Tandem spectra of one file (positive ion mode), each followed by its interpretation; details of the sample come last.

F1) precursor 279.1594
149.0236|100 "C8H5O3+ (C8H18O lost)"
279.1568|7 "C16H23O4+ (precursor)"
Result: [M+H]+ of C16H22O4; a weak lead is Dibutyl phthalate, CCCCOC(=O)c1ccccc1C(=O)OCCCC or something close to it. Likely class: Benzene and substituted derivatives. Estimated probability 0.52. Retention time: 846 s.
Chance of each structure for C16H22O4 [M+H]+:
  Dibutyl phthalate, CCCCOC(=O)c1ccccc1C(=O)OCCCC, p=0.52
  Octyl hydrogen phthalate, CCCCCCCCOC(=O)c1ccccc1C(=O)O, p=0.03
  other, p=0.45

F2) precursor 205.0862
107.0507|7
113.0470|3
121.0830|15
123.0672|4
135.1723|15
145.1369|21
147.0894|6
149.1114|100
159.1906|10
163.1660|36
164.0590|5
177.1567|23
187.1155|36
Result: The ion is C12H13O3+. A better scan would help confirm this. Some main peaks are unassigned, so the spectrum may be mixed. Retention time: 835 s.

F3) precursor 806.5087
152.0071|6 "C3H3N3NaO3+"
219.1748|5 "C15H23O+"
241.1568|5 "C15H22NaO+"
370.1747|24 "C18H25N3NaO4+"
588.3425|16 "C33H47N3NaO5+"
806.5092|100 "C48H69N3NaO6+ (precursor)"
Result: [M+Na]+ of C48H69N3O6; a weak lead is CC(C)Cc1cc(Cn2c(=O)n(Cc3cc(CC(C)C)c(O)c(C(C)(C)C)c3)c(=O)n(Cc3cc(CC(C)C)c(O)c(C(C)(C)C)c3)c2=O)cc(C(C)(C)C)c1O or something close to it. Likely class: Benzene and substituted derivatives. Estimated probability 0.51. Retention time: 863 s.
Chance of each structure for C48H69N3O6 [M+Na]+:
  Irganox 3114, CC(C)(C)c1cc(Cn2c(=O)n(Cc3cc(C(C)(C)C)c(O)c(C(C)(C)C)c3)c(=O)n(Cc3cc(C(C)(C)C)c(O)c(C(C)(C)C)c3)c2=O)cc(C(C)(C)C)c1O, p=0.30
  CC(C)Cc1cc(Cn2c(=O)n(Cc3cc(CC(C)C)c(O)c(C(C)(C)C)c3)c(=O)n(Cc3cc(CC(C)C)c(O)c(C(C)(C)C)c3)c2=O)cc(C(C)(C)C)c1O, p=0.03
  other, p=0.67

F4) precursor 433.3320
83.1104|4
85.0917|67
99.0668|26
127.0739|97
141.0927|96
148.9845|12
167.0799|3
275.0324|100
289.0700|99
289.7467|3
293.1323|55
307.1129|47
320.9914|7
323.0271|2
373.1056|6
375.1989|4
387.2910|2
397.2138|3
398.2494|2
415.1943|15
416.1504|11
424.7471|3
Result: Best ion formula, uncertain: C27H45O4+. A better scan would help confirm this. Some main peaks are unassigned, so the spectrum may be mixed. Retention time: 839 s.

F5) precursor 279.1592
149.0237|100 "C8H5O3+ (C8H18O lost)"
279.1560|4
Result: Likely formula C16H22O4 ([M+H]+, ion C16H23O4+). Likely class: Benzene and substituted derivatives. Estimated probability 0.86. Retention time: 856 s.
Chance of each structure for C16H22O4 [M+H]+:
  Dibutyl phthalate, CCCCOC(=O)c1ccccc1C(=O)OCCCC, p=0.30
  Octyl hydrogen phthalate, CCCCCCCCOC(=O)c1ccccc1C(=O)O, p=0.04
  Diisobutyl phthalate, CC(C)COC(=O)c1ccccc1C(=O)OCC(C)C, p=0.04
  other, p=0.62

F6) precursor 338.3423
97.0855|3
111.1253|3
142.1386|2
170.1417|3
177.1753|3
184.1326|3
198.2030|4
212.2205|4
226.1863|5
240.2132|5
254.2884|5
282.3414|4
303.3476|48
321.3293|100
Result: The ion is C22H44NO+. A better scan would help confirm this. Some main peaks are unassigned, so the spectrum may be mixed. Retention time: 838 s.

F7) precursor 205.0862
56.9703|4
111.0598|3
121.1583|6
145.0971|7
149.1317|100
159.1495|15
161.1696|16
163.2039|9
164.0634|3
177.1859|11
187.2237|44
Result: Best ion formula, uncertain: C12H13O3+. A better scan would help confirm this. Some main peaks are unassigned, so the spectrum may be mixed. Retention time: 871 s.

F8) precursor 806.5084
241.1237|7 "C16H17O2+"
370.1538|47 "C21H21N3NaO2+"
588.3087|100
Result: Likely formula C48H69N3O6 ([M+Na]+, ion C48H69N3NaO6+). Likely class: Benzene and substituted derivatives. A better scan would help confirm this. Estimated probability 0.75. Retention time: 851 s.
Chance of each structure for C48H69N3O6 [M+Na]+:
  Irganox 3114, CC(C)(C)c1cc(Cn2c(=O)n(Cc3cc(C(C)(C)C)c(O)c(C(C)(C)C)c3)c(=O)n(Cc3cc(C(C)(C)C)c(O)c(C(C)(C)C)c3)c2=O)cc(C(C)(C)C)c1O, p=0.30
  other, p=0.70

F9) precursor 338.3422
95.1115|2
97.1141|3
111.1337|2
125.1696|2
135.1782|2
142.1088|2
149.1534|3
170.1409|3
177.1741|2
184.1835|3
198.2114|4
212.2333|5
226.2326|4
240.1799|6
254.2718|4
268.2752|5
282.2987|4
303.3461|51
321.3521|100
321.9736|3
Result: The ion is C22H44NO+. A better scan would help confirm this. Some main peaks are unassigned, so the spectrum may be mixed. Retention time: 856 s.

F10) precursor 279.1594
149.0236|100 "C8H5O3+ (C8H18O lost)"
279.1574|6 "C16H23O4+ (precursor)"
Result: [M+H]+ of C16H22O4; a weak lead is Dibutyl phthalate, CCCCOC(=O)c1ccccc1C(=O)OCCCC or something close to it. Likely class: Benzene and substituted derivatives. Estimated probability 0.52. Retention time: 838 s.
Chance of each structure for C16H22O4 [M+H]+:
  Dibutyl phthalate, CCCCOC(=O)c1ccccc1C(=O)OCCCC, p=0.52
  Diisobutyl phthalate, CC(C)COC(=O)c1ccccc1C(=O)OCC(C)C, p=0.04
  Octyl hydrogen phthalate, CCCCCCCCOC(=O)c1ccccc1C(=O)O, p=0.04
  other, p=0.40

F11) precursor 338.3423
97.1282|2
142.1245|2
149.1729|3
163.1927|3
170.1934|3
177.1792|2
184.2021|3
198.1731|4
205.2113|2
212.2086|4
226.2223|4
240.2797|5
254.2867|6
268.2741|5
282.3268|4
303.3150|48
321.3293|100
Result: The ion is C22H44NO+. A better scan would help confirm this. Some main peaks are unassigned, so the spectrum may be mixed. Retention time: 847 s.

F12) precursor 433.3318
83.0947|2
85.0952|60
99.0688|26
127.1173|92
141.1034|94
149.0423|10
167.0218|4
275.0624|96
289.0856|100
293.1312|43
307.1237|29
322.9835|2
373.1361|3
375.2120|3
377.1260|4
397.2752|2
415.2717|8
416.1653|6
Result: Best ion formula, uncertain: C27H45O4+. A better scan would help confirm this. Some main peaks are unassigned, so the spectrum may be mixed. Retention time: 848 s.

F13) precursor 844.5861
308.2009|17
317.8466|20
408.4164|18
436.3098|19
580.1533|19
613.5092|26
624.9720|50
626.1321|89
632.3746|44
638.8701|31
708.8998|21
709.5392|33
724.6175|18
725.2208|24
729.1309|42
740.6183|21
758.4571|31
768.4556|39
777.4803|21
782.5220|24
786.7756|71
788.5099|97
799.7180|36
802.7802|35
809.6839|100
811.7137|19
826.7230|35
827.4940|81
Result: Best ion formula, uncertain: C49H83NO8P+. Some main peaks are unassigned, so the spectrum may be mixed. Retention time: 853 s.

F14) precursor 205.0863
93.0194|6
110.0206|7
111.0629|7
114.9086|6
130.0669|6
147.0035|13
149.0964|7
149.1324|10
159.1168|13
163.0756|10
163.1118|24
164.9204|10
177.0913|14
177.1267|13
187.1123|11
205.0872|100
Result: The ion is C12H13O3+. A better scan would help confirm this. Retention time: 841 s.

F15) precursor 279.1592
97.1010|3
109.1017|4
111.0802|2
123.1169|2
137.1321|2
149.0237|100 "C8H5O3+ (C8H18O lost)"
149.1337|2
261.2581|6
279.1583|6 "C16H23O4+ (precursor)"
Result: [M+H]+ of C16H22O4; a weak lead is Dibutyl phthalate, CCCCOC(=O)c1ccccc1C(=O)OCCCC or something close to it. Likely class: Benzene and substituted derivatives. Estimated probability 0.51. Retention time: 828 s.
Chance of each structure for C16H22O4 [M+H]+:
  Dibutyl phthalate, CCCCOC(=O)c1ccccc1C(=O)OCCCC, p=0.51
  Diisobutyl phthalate, CC(C)COC(=O)c1ccccc1C(=O)OCC(C)C, p=0.07
  MEHP, CCCCC(CC)COC(=O)c1ccccc1C(=O)O, p=0.05
  other, p=0.37

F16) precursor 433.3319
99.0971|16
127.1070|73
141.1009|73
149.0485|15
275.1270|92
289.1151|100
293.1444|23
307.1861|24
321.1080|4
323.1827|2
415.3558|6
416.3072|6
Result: Best ion formula, uncertain: C27H45O4+. A better scan would help confirm this. Some main peaks are unassigned, so the spectrum may be mixed. Retention time: 869 s.

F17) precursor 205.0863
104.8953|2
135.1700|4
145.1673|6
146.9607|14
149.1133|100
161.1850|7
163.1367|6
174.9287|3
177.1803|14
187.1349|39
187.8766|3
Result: The ion is C12H13O3+. A better scan would help confirm this. Some main peaks are unassigned, so the spectrum may be mixed. Retention time: 842 s.

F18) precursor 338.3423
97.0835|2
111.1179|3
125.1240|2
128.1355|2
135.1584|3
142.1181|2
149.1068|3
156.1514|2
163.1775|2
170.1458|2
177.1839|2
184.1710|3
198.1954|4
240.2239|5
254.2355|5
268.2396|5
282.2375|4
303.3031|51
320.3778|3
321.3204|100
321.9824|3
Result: The ion is C22H44NO+. A better scan would help confirm this. Retention time: 870 s.

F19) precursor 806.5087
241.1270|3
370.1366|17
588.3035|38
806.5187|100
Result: Best ion formula, uncertain: C48H69N3NaO6+. A better scan would help confirm this. Retention time: 863 s.

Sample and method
Mass spectrometer: LTQ Velos ETD
Sample: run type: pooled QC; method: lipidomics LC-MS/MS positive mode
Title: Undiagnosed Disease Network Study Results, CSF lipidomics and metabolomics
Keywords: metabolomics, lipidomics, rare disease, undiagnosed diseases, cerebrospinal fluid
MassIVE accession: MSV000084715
